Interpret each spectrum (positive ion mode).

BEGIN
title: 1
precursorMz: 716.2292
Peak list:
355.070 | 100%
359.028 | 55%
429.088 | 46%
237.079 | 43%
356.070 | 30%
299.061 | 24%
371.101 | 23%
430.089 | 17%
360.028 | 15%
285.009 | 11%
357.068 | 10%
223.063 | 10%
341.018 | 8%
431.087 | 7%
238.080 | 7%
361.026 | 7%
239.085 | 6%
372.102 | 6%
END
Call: Reads as siloxane background ion.

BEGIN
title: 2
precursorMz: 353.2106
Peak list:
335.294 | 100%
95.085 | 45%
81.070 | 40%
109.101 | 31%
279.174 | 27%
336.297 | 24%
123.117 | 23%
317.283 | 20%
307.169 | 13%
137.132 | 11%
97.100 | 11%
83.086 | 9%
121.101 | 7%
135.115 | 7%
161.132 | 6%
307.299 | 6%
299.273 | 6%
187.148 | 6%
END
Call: Neutral losses: C2H6O to 307.169. Fragments with one fitting formula: 161.132 C12H17+, 137.132 C10H17+, 123.117 C9H15+, 121.101 C9H13+, 109.101 C8H13+, 95.085 C7H11+, 83.086 C6H11+, 81.070 C6H9+.

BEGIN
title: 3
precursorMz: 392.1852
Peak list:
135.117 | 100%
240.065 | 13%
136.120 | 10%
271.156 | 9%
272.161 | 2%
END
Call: Best ion formula, uncertain: C24H26NO4+.
Assigned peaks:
  135.117 = C10H15+
  240.065 = C14H10NO3+

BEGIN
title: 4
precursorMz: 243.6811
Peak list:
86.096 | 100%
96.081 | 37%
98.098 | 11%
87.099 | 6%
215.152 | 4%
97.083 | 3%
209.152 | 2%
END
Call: Unassigned.

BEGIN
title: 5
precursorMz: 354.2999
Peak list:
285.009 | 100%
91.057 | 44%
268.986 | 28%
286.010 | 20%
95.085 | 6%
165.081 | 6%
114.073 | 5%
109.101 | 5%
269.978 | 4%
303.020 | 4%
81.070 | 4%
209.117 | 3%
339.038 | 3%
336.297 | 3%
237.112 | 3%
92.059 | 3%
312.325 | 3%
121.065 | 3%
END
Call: Best ion formula, uncertain: C21H40NO3+. Some main peaks are unassigned, so the spectrum may be mixed.

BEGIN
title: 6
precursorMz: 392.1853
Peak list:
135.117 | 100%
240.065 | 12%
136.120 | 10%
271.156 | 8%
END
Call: Best ion formula, uncertain: C24H26NO4+.
Assigned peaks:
  135.117 = C10H15+
  240.065 = C14H10NO3+

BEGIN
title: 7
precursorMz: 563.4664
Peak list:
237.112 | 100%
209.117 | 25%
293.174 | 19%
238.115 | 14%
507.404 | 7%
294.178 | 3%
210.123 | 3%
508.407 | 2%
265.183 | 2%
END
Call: Best ion formula, uncertain: C35H63O5+.
Assigned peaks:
  209.117 = C12H17O3+
  237.112 = C13H17O4+
  293.174 = C17H25O4+
  507.404 = C31H55O5+ loss of C4H8

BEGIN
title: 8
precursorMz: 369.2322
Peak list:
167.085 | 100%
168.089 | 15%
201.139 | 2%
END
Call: [M+H]+ of C26H28N2, probably Cinnarizine, C(=Cc1ccccc1)CN1CCN(C(c2ccccc2)c2ccccc2)CC1. Class: Benzene and substituted derivatives.
Assigned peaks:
  167.085 = C13H11+
Chance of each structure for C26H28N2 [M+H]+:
  Cinnarizine, C(=Cc1ccccc1)CN1CCN(C(c2ccccc2)c2ccccc2)CC1: 0.72
  1-(diphenylmethyl)-4-(3-phenylprop-1-enyl)piperazine, C(=CN1CCN(C(c2ccccc2)c2ccccc2)CC1)Cc1ccccc1: 0.18
  not listed: 0.10

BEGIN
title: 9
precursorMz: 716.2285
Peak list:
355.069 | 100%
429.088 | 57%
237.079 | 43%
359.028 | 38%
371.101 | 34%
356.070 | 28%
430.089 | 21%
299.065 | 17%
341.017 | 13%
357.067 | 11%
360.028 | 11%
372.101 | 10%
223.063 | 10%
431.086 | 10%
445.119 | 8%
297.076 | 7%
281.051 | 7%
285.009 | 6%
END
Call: Reads as siloxane background ion.

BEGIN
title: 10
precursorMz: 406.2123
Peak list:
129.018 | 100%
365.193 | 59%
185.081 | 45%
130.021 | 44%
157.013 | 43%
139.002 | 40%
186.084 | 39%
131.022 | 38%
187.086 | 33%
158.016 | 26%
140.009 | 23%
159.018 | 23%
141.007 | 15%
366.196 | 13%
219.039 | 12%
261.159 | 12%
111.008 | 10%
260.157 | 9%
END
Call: Fragments with one fitting formula: 157.013 C6H5O5+, 129.018 C5H5O4+, 111.008 C5H3O3+.

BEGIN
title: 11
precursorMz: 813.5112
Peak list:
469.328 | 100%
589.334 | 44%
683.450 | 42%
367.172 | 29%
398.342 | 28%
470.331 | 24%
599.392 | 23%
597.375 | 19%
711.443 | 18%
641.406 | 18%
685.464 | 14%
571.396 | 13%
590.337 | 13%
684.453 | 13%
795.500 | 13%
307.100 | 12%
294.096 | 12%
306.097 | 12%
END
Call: Likely oligomycin A, CCC1C=CC=CCC(C)C(O)C(C)(O)C(=O)C(C)C(O)C(C)C(=O)C(C)C(O)C(C)C=CC(=O)OC2C(C)C(CC1)OC1(CCC(C)C(CC(C)O)O1)C2C or a close isomer (C45H74O11, [M+Na]+).
Assigned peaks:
  307.100 = C10H20NaO9+
  367.172 = C17H28NaO7+
  469.328 = C28H46NaO4+
  571.396 = C33H56NaO6+
  589.334 = C31H50NaO9+
  597.375 = C34H54NaO7+
  641.406 = C38H57O8+
  685.464 = C39H66NaO8+
  711.443 = C40H64NaO9+
  795.500 = C45H72NaO10+ loss of H2O
Chance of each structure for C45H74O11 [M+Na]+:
  oligomycin A, CCC1C=CC=CCC(C)C(O)C(C)(O)C(=O)C(C)C(O)C(C)C(=O)C(C)C(O)C(C)C=CC(=O)OC2C(C)C(CC1)OC1(CCC(C)C(CC(C)O)O1)C2C: 0.30
  not listed: 0.70

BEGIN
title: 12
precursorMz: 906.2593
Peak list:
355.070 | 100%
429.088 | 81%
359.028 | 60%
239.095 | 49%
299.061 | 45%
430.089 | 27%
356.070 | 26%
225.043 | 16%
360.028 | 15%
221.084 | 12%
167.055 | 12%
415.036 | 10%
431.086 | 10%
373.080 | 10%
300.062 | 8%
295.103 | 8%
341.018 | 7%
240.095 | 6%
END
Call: Reads as siloxane background ion.
